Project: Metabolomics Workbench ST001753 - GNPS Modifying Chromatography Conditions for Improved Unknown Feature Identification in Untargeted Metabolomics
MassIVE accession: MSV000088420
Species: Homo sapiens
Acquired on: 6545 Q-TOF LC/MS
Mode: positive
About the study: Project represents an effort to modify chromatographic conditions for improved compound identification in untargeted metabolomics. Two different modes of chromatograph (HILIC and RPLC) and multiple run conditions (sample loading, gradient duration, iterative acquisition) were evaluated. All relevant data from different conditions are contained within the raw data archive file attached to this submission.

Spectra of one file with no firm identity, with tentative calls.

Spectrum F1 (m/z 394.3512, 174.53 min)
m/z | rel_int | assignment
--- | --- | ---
57.0327 | 65 | C3H5O+
57.0606 | 4 | 
81.0192 | 42 | CH5O4+
89.0591 | 100 | 
121.0990 | 13 | 
125.1289 | 42 | 
126.1356 | 20 | 
133.0852 | 60 | 
151.0933 | 48 | 
170.0695 | 13 | 
177.0643 | 14 | 
177.1087 | 9 | 
195.1192 | 18 | 
291.2260 | 6 | 
297.2637 | 9 | 
350.3466 | 8 | 
360.2161 | 12 | 
394.3460 | 13 | 
Which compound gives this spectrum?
Ion formula probably C21H48NO5+. This spectrum alone may not be enough to confirm it.
Candidates for C21H44O5 [M+NH4]+, with the chance of each: 2-[2-[2-(2-tridecoxyethoxy)ethoxy]ethoxy]ethanol, CCCCCCCCCCCCCOCCOCCOCCOCCO 0.10 | none of these 0.90

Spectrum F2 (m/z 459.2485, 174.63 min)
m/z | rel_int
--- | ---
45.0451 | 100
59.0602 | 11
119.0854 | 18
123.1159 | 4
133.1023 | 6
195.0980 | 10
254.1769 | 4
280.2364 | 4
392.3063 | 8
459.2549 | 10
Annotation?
Fragments with one fitting formula: 119.0854 C9H11+, 59.0602 C2H7N2+. No confident formula. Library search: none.

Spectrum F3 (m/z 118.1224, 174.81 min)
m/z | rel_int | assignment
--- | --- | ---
44.0500 | 79 | C2H6N+
45.0338 | 38 | C2H5O+
46.0656 | 11 | C2H8N+
58.0656 | 100 | C3H8N+
59.0734 | 100 | 
72.0810 | 66 | C4H10N+
74.0585 | 3 | 
74.0965 | 40 | C4H12N+
100.1118 | 42 | C6H14N+
118.1225 | 40 | C6H16NO+ precursor
Identity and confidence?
Likely N,N-Diethylethanolamine, CCN(CC)CCO (C6H15NO, [M+H]+). Likely class: Organonitrogen compounds.
Candidates for C6H15NO [M+H]+, with the chance of each: N,N-Diethylethanolamine, CCN(CC)CCO 0.80 | none of these 0.20

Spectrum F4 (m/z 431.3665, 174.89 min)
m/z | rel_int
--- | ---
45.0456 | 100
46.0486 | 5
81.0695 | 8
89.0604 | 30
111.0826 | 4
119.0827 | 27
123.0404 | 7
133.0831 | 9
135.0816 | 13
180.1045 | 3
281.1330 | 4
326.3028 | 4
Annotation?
Fragments with one fitting formula: 89.0604 C4H9O2+, 81.0695 C6H9+. No confident formula. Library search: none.

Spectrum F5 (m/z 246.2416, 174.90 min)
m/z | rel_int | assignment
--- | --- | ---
41.0392 | 20 | C3H5+
42.0344 | 17 | C2H4N+
42.0601 | 1 | 
43.0544 | 11 | C3H7+
44.0485 | 19 | C2H6N+
62.0575 | 7 | 
70.0638 | 10 | 
71.0859 | 10 | C5H11+
81.0687 | 1 | 
88.0767 | 19 | 
100.1109 | 3 | 
102.0912 | 30 | C5H12NO+
106.0845 | 6 | 
124.0864 | 25 | 
159.0835 | 4 | 
228.1959 | 8 | 
246.2418 | 100 | C14H32NO2+ precursor
What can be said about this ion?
Ion formula probably C14H32NO2+.
Candidates, with the chance of each: Myristic acid, CCCCCCCCCCCCCC(=O)O as [M+NH4]+ 0.30 | 2-[decyl(2-hydroxyethyl)amino]ethanol, CCCCCCCCCCN(CCO)CCO as [M+H]+ 0.26 | none of these 0.44

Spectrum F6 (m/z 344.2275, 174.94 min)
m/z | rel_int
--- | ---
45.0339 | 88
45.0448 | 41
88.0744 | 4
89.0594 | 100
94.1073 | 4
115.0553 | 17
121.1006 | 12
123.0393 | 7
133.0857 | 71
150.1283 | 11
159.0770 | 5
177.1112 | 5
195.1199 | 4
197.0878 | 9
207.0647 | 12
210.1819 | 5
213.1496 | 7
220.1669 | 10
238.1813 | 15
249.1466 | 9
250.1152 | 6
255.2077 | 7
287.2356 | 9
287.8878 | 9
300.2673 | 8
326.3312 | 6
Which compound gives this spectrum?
Fragments with one fitting formula: 150.1283 C10H16N+, 121.1006 C9H13+, 89.0594 C4H9O2+, 45.0339 C2H5O+. No confident formula. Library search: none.

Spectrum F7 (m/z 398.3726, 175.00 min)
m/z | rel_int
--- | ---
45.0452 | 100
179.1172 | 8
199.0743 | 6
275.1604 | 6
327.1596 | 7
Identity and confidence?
Tentative formulas, best first: C23H48N3O2+, score 0.47. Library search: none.

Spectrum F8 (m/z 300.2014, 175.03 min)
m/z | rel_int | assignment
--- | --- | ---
45.0342 | 84 | C2H5O+
73.0632 | 3 | 
89.0602 | 100 | C4H9O2+ from *CCOCCO
99.0447 | 8 | C5H7O2+
123.1186 | 7 | 
133.0858 | 5 | C6H13O3+ from *CCOCCOCCO
147.1161 | 8 | C11H15+
164.8677 | 5 | 
177.1115 | 6 | 
181.1148 | 5 | 
210.1826 | 13 | 
219.2143 | 11 | 
225.1111 | 5 | 
231.1277 | 4 | 
Which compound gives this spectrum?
Likely Hexaethylene glycol, OCCOCCOCCOCCOCCOCCO (C12H26O7, [M+NH4]+).
Candidates for C12H26O7 [M+NH4]+, with the chance of each: Hexaethylene glycol, OCCOCCOCCOCCOCCOCCO 0.88 | none of these 0.12

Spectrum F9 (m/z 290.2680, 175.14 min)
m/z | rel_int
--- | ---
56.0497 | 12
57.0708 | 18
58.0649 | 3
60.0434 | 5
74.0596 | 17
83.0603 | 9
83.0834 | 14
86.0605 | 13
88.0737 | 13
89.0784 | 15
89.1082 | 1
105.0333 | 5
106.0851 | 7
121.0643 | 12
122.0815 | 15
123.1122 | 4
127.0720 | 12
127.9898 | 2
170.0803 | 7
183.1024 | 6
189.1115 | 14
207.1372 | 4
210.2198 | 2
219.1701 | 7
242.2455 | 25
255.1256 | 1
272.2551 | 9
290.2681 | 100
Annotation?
Ion formula probably C16H36NO3+.

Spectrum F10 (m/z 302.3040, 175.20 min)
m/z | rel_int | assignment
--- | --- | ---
57.0691 | 7 | C4H9+
88.0753 | 11 | C4H10NO+
109.1007 | 3 | C8H13+
141.0539 | 1 | 
155.0686 | 4 | 
179.1756 | 4 | 
232.1387 | 2 | 
249.1447 | 1 | 
258.0612 | 2 | 
284.2936 | 6 | C18H38NO+
284.9937 | 1 | 
302.3033 | 100 | C18H40NO2+ precursor
Annotation?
Ion C18H40NO2+, likely [M+H]+ of C18H39NO2; structure open.
Candidates, with the chance of each: 2,2'-(Tetradecylimino)diethanol, CCCCCCCCCCCCCCN(CCO)CCO as [M+H]+ 0.49 | stearic acid, CCCCCCCCCCCCCCCCCC(=O)O as [M+NH4]+ 0.11 | none of these 0.40

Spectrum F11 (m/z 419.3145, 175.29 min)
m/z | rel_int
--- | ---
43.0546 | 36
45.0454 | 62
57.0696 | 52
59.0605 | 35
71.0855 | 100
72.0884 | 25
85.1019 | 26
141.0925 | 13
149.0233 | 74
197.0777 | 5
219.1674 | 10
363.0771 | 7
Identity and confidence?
Fragments with one fitting formula: 85.1019 C6H13+, 71.0855 C5H11+, 59.0605 C2H7N2+, 57.0696 C4H9+, 43.0546 C3H7+. No confident formula. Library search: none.

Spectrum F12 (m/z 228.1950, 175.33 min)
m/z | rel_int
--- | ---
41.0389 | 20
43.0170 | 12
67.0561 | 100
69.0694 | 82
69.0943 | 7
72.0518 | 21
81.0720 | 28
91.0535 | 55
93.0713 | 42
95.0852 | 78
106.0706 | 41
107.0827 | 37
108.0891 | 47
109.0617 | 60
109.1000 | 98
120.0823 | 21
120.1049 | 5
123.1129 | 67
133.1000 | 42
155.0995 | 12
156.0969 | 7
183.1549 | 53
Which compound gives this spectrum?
Ion formula probably C13H26NO2+. Much of the strong signal is not assigned to this ion.

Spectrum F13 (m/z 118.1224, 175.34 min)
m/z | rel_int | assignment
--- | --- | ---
44.0502 | 80 | C2H6N+
45.0344 | 38 | C2H5O+
58.0654 | 73 | C3H8N+
59.0732 | 100 | 
70.0639 | 5 | 
72.0806 | 42 | C4H10N+
74.0968 | 11 | C4H12N+
90.0907 | 4 | 
100.1121 | 52 | C6H14N+
118.1218 | 31 | C6H16NO+ precursor
Annotation?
Likely N,N-Diethylethanolamine, CCN(CC)CCO (C6H15NO, [M+H]+). Likely class: Organonitrogen compounds.
Candidates for C6H15NO [M+H]+, with the chance of each: N,N-Diethylethanolamine, CCN(CC)CCO 0.80 | none of these 0.20

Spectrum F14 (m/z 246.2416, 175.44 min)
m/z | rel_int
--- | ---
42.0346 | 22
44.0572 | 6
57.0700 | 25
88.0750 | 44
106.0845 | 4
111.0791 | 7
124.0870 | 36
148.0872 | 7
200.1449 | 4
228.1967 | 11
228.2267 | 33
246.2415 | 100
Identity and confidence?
Fragments with one fitting formula: 88.0750 C4H10NO+, 57.0700 C4H9+, 42.0346 C2H4N+. No confident formula. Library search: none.

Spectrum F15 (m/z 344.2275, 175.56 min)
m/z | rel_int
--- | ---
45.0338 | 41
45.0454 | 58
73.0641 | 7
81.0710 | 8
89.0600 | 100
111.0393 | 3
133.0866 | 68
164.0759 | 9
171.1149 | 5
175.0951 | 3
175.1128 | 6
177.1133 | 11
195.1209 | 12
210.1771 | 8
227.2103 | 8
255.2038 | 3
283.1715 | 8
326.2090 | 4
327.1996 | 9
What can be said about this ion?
Fragments with one fitting formula: 133.0866 C6H13O3+, 89.0600 C4H9O2+, 45.0338 C2H5O+. No confident formula. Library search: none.
